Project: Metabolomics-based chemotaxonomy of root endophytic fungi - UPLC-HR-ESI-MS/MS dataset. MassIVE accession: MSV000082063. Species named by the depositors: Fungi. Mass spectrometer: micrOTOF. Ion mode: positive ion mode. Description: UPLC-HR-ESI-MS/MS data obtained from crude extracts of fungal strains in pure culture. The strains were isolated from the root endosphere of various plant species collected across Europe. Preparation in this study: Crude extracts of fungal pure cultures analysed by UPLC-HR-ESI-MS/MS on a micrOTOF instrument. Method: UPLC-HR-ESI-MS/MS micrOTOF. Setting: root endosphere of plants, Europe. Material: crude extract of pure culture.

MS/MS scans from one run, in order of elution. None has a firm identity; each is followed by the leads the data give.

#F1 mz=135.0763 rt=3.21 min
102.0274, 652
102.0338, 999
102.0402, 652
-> Tentative composition C4H11N2O3+. Some main peaks are unassigned, so the spectrum may be mixed.

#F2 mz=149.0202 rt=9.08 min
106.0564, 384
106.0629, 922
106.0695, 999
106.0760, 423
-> Reads as inorganic or metal-containing ion. A better scan would help confirm this.

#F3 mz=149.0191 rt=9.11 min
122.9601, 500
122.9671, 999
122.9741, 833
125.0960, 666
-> Reads as inorganic or metal-containing ion.
